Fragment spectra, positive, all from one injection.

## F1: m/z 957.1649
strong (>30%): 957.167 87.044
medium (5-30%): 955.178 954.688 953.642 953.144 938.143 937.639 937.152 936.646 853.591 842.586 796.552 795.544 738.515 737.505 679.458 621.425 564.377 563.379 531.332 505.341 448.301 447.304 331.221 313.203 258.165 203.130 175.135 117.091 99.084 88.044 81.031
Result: Fragments with one fitting formula: 117.091 C6H13O2+, 87.044 C4H7O2+. RT = 592 s

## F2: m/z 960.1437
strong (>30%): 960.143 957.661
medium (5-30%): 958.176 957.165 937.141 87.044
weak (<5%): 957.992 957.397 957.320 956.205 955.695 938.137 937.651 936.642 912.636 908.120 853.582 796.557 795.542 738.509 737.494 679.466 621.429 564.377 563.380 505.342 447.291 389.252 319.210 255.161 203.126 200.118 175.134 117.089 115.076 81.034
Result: Fragments with one fitting formula: 115.076 C6H11O2+, 87.044 C4H7O2+, 81.034 C5H5O+. RT = 593 s

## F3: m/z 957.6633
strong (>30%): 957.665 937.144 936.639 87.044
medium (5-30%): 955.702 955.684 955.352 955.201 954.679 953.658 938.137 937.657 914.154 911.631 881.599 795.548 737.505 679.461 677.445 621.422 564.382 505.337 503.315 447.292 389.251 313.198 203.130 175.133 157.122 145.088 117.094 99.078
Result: Precursor loses HF to 937.657. Fragments with one fitting formula: 87.044 C4H7O2+. RT = 593 s

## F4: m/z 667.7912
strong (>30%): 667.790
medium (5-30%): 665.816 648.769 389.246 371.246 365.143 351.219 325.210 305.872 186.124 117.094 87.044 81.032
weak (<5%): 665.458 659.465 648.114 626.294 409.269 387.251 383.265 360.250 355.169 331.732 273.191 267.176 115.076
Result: Likely inorganic or metal-containing ion. This scan alone may not settle the call. RT = 594 s

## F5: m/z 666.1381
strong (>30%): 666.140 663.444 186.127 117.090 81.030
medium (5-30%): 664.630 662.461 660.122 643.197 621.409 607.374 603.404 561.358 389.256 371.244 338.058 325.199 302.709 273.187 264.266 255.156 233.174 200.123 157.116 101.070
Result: Likely inorganic or metal-containing ion. This scan alone may not settle the call. RT = 594 s

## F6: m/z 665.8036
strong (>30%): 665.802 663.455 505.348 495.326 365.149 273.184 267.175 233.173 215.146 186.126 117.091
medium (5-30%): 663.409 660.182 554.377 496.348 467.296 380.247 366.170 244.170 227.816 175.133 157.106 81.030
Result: Likely inorganic or metal-containing ion. This scan alone may not settle the call. RT = 595 s

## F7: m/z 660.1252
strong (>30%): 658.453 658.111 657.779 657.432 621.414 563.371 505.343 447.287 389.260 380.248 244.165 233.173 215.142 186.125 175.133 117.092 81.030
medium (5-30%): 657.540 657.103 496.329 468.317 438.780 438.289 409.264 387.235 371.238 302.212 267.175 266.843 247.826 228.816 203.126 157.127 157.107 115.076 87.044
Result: Fragments with one fitting formula: 117.092 C6H13O2+, 115.076 C6H11O2+, 87.044 C4H7O2+. RT = 598 s

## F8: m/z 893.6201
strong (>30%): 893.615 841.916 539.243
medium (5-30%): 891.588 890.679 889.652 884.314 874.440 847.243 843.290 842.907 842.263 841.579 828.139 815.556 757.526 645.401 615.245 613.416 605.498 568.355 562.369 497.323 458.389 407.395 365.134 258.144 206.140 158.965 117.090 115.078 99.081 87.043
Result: Fragments with one fitting formula: 99.081 C6H11O+, 87.043 C4H7O2+. RT = 603 s

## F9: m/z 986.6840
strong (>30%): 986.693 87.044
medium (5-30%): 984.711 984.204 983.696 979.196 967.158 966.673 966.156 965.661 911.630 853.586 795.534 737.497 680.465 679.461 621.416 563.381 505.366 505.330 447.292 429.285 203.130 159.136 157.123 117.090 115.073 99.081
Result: Fragments with one fitting formula: 99.081 C6H11O+, 87.044 C4H7O2+. RT = 605 s

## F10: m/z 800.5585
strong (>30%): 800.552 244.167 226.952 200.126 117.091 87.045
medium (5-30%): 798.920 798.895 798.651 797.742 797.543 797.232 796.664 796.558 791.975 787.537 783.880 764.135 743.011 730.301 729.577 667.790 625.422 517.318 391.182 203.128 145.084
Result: Fragments with one fitting formula: 117.091 C6H13O2+, 87.045 C4H7O2+. RT = 606 s

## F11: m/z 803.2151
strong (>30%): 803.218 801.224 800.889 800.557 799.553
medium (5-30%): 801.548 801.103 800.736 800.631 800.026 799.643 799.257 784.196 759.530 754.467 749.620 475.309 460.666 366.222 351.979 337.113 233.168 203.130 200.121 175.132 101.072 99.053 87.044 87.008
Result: Fragments with one fitting formula: 87.044 C4H7O2+, 87.008 C3H3O3+. RT = 610 s

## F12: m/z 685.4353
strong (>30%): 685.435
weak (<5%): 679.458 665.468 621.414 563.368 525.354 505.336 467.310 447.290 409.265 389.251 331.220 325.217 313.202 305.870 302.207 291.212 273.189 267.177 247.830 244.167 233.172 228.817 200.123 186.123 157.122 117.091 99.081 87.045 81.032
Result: Tentative composition C42H63NaO4P+. This ion alone may not settle the call. RT = 615 s

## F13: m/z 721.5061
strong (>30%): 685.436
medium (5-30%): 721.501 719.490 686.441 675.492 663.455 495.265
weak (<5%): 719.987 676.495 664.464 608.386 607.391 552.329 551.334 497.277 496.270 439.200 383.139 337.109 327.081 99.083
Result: Tentative composition C44H70N2O4P+. This ion alone may not settle the call. Some main peaks are unassigned, so the spectrum may be mixed. RT = 616 s

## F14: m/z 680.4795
strong (>30%): 664.457 663.454 [C42H64O4P+ loss of NH3] 607.391 [C38H56O4P+ loss of C4H11N] 551.330 [C34H48O4P+] 495.266 [C30H40O4P+] 439.203 [C26H32O4P+] 365.136
medium (5-30%): 678.403 677.412 665.460 608.390 552.329 496.329 496.269 467.315 447.291 440.204 438.293 384.143 383.141 [C22H24O4P+] 366.135 337.105 327.078 233.171 215.144 [C15H19O+] 175.136 157.119 117.091 99.080 [C6H11O+]
weak (<5%): 563.376 505.341 [C30H50O4P+] 409.774 409.265 389.248 247.829 206.145
Result: [M+NH4]+ of C42H63O4P, probably Tris(2,4-di-tert-butylphenyl)phosphate, CC(C)(C)c1ccc(OP(=O)(Oc2ccc(C(C)(C)C)cc2C(C)(C)C)Oc2ccc(C(C)(C)C)cc2C(C)(C)C)c(C(C)(C)C)c1. Class: Organic phosphoric acids and derivatives. RT = 618 s.
Chance of each structure for C42H63O4P [M+NH4]+: Tris(2,4-di-tert-butylphenyl)phosphate, CC(C)(C)c1ccc(OP(=O)(Oc2ccc(C(C)(C)C)cc2C(C)(C)C)Oc2ccc(C(C)(C)C)cc2C(C)(C)C)c(C(C)(C)C)c1, p=0.78; something else, p=0.22

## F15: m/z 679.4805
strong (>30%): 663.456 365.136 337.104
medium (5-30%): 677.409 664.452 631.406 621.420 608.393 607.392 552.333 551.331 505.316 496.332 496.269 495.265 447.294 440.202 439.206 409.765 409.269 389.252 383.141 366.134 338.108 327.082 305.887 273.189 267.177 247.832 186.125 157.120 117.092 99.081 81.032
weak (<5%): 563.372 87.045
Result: Fragments with one fitting formula: 117.092 C6H13O2+, 99.081 C6H11O+. RT = 620 s

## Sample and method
Source: Homo sapiens
Acquired on: maXis
Material: feces
Dataset: Danone fermentation study
Repository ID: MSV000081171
